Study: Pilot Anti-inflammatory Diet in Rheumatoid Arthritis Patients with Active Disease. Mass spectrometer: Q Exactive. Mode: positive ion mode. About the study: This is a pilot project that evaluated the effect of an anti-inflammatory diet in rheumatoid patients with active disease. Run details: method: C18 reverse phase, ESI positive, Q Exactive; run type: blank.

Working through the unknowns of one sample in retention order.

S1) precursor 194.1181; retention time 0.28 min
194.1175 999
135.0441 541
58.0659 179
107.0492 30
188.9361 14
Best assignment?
Tentatively (4-carboxyphenyl)methyl-trimethylazanium, C[N+](C)(C)Cc1ccc(C(=O)O)cc1 (C11H16NO2, [M]+).
Peak assignments: m/z 58.0659 C3H8N+; m/z 107.0492 C7H7O+ loss of C4H9NO; m/z 135.0441 C8H7O2+ loss of C3H9N; m/z 194.1175 precursor
Structure candidates for C11H16NO2 [M]+, most likely first: (4-carboxyphenyl)methyl-trimethylazanium, C[N+](C)(C)Cc1ccc(C(=O)O)cc1 58%; (3-carboxyphenyl)methyl-trimethylazanium, C[N+](C)(C)Cc1cccc(C(=O)O)c1 6%; none of these 36%

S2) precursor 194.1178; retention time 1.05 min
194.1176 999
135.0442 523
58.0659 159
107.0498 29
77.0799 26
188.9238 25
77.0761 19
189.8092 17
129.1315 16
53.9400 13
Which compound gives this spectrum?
Tentatively (4-carboxyphenyl)methyl-trimethylazanium, C[N+](C)(C)Cc1ccc(C(=O)O)cc1 (C11H16NO2, [M]+).
Peak assignments: m/z 58.0659 C3H8N+; m/z 107.0498 C7H7O+ loss of C4H9NO; m/z 135.0442 C8H7O2+ loss of C3H9N; m/z 194.1176 precursor
Structure candidates for C11H16NO2 [M]+, most likely first: (4-carboxyphenyl)methyl-trimethylazanium, C[N+](C)(C)Cc1ccc(C(=O)O)cc1 57%; (3-carboxyphenyl)methyl-trimethylazanium, C[N+](C)(C)Cc1cccc(C(=O)O)c1 6%; none of these 37%

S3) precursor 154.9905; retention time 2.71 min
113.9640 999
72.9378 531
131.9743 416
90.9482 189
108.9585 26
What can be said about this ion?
Likely inorganic or metal-containing ion.

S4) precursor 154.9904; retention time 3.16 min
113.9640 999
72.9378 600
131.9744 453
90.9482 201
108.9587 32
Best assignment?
Likely inorganic or metal-containing ion.

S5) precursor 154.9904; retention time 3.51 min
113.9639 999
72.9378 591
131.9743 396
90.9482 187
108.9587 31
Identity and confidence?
Likely inorganic or metal-containing ion.

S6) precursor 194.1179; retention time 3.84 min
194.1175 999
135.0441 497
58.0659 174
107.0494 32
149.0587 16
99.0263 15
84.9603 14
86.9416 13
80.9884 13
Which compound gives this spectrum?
Tentatively (4-carboxyphenyl)methyl-trimethylazanium, C[N+](C)(C)Cc1ccc(C(=O)O)cc1 (C11H16NO2, [M]+).
Peak assignments: m/z 58.0659 C3H8N+; m/z 107.0494 C7H7O+ loss of C4H9NO; m/z 135.0441 C8H7O2+ loss of C3H9N; m/z 194.1175 precursor
Structure candidates for C11H16NO2 [M]+, most likely first: (4-carboxyphenyl)methyl-trimethylazanium, C[N+](C)(C)Cc1ccc(C(=O)O)cc1 58%; (3-carboxyphenyl)methyl-trimethylazanium, C[N+](C)(C)Cc1cccc(C(=O)O)c1 6%; none of these 36%

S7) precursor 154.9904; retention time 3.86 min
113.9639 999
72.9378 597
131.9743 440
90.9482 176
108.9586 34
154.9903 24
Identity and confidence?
Likely inorganic or metal-containing ion.

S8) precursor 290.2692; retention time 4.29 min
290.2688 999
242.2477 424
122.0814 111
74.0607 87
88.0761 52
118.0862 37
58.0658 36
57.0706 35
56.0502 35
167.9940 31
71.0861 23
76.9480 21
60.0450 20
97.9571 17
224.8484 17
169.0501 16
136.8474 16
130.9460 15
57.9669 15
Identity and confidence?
Likely formula C16H35NO3 ([M+H]+, ion C16H36NO3+). Class: Organonitrogen compounds.
Peak assignments: m/z 56.0502 C3H6N+; m/z 57.0706 C4H9+; m/z 58.0658 C3H8N+; m/z 60.0450 C2H6NO+; m/z 71.0861 C5H11+; m/z 74.0607 C3H8NO+; m/z 88.0761 C4H10NO+; m/z 118.0862 C5H12NO2+; m/z 122.0814 C4H12NO3+; m/z 242.2477 C15H32NO+ loss of CH4O2; m/z 290.2688 precursor
Structure candidates for C16H35NO3 [M+H]+, most likely first: N,N-bis(2-hydroxyethyl)dodecan-1-amine oxide, CCCCCCCCCCCC[N+]([O-])(CCO)CCO 49%; none of these 51%

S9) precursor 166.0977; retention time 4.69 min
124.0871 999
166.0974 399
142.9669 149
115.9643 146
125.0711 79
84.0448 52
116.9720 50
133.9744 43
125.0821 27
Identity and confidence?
Likely formula C8H11N3O ([M+H]+, ion C8H12N3O+).
Peak assignments: m/z 84.0448 C4H6NO+ loss of C4H6N2; m/z 124.0871 C6H10N3+ loss of C2H2O; m/z 125.0711 C6H9N2O+ loss of C2H3N; m/z 166.0974 precursor
Structure candidates for C8H11N3O [M+H]+, most likely first: N-(2,5-dimethylpyrimidin-4-yl)acetamide, CC(=O)Nc1nc(C)ncc1C (in silico) 8%; N-(4,6-dimethylpyrimidin-2-yl)acetamide, CC(=O)Nc1nc(C)cc(C)n1 4%; none of these 88%

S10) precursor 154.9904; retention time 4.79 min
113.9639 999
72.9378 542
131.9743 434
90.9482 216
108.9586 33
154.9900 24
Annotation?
Likely inorganic or metal-containing ion.

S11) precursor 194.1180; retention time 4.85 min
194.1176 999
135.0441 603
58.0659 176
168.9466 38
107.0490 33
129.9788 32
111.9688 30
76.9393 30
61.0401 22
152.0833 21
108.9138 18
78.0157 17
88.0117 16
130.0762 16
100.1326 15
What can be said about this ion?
Tentatively (4-carboxyphenyl)methyl-trimethylazanium, C[N+](C)(C)Cc1ccc(C(=O)O)cc1 (C11H16NO2, [M]+).
Peak assignments: m/z 58.0659 C3H8N+; m/z 107.0490 C7H7O+ loss of C4H9NO; m/z 135.0441 C8H7O2+ loss of C3H9N; m/z 194.1176 precursor
Structure candidates for C11H16NO2 [M]+, most likely first: (4-carboxyphenyl)methyl-trimethylazanium, C[N+](C)(C)Cc1ccc(C(=O)O)cc1 57%; (3-carboxyphenyl)methyl-trimethylazanium, C[N+](C)(C)Cc1cccc(C(=O)O)c1 6%; none of these 37%

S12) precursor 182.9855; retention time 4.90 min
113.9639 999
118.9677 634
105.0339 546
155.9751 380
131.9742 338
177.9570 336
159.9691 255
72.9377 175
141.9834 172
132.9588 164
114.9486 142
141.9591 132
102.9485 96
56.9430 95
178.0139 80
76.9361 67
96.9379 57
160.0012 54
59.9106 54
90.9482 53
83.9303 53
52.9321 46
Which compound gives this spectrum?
Likely inorganic or metal-containing ion.

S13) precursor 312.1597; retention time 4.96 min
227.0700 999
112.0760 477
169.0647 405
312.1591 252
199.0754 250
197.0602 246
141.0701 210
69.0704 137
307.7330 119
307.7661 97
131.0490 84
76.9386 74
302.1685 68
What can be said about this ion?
[M+H]+ of C19H21NO3, probably Piperettine, O=C(C=CC=CC=Cc1ccc2c(c1)OCO2)N1CCCCC1. Class: Benzodioxoles.
Peak assignments: m/z 69.0704 C5H9+; m/z 112.0760 C6H10NO+ (piece *C(=O)N1CCCCC1); m/z 131.0490 C9H7O+; m/z 141.0701 C11H9+; m/z 169.0647 C12H9O+; m/z 197.0602 C13H9O2+; m/z 199.0754 C13H11O2+ (piece *C=CC=CC=Cc1ccc2c(c1)OCO2); m/z 227.0700 C14H11O3+ (piece *C(=O)C=CC=CC=Cc1ccc2c(c1)OCO2); m/z 312.1591 precursor
Structure candidates for C19H21NO3 [M+H]+, most likely first: Piperettine, O=C(C=CC=CC=Cc1ccc2c(c1)OCO2)N1CCCCC1 70%; none of these 30%

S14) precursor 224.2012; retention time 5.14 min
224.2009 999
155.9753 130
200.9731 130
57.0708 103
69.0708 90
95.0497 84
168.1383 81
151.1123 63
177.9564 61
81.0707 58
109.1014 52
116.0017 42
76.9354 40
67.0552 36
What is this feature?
Best ion formula, uncertain: C14H26NO+. This spectrum alone may not be enough to confirm it.
Peak assignments: m/z 57.0708 C4H9+; m/z 67.0552 C5H7+; m/z 69.0708 C5H9+; m/z 81.0707 C6H9+; m/z 95.0497 C6H7O+; m/z 109.1014 C8H13+; m/z 151.1123 C10H15O+ loss of C4H11N; m/z 168.1383 C10H18NO+ loss of C4H8; m/z 224.2009 precursor

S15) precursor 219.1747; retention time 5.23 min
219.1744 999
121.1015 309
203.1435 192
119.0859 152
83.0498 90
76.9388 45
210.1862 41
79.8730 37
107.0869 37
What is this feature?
Tentatively Turmerone, CC(C)=CC(=O)CC(C)C1=CCC(C)=CC1 (C15H22O, [M+H]+). Class: Prenol lipids.
Peak assignments: m/z 83.0498 C5H7O+; m/z 119.0859 C9H11+; m/z 121.1015 C9H13+ loss of C6H10O; m/z 203.1435 C14H19O+ loss of CH4; m/z 219.1744 precursor
Structure candidates for C15H22O [M+H]+, most likely first: Turmerone, CC(C)=CC(=O)CC(C)C1=CCC(C)=CC1 58%; CC(C)=CC(=O)CC1(C)C2CC3C(C2)C31C 4%; none of these 38%

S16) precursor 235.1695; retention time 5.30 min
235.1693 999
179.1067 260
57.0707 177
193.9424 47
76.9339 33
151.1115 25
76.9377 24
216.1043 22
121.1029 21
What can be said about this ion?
[M+H]+ of C15H22O2, probably 3,5-Ditert-butyl-4-hydroxybenzaldehyde, CC(C)(C)c1cc(C=O)cc(C(C)(C)C)c1O.
Peak assignments: m/z 57.0707 C4H9+ (piece *C(C)(C)C); m/z 151.1115 C10H15O+ loss of C5H8O; m/z 179.1067 C11H15O2+ (piece *c1cc(C=O)cc(C(C)(C)C)c1O); m/z 235.1693 precursor
Structure candidates for C15H22O2 [M+H]+, most likely first: 3,5-Ditert-butyl-4-hydroxybenzaldehyde, CC(C)(C)c1cc(C=O)cc(C(C)(C)C)c1O 85%; 3,5-Di-tert-butylsalicylaldehyde, CC(C)(C)c1cc(C=O)c(O)c(C(C)(C)C)c1 6%; none of these 9%
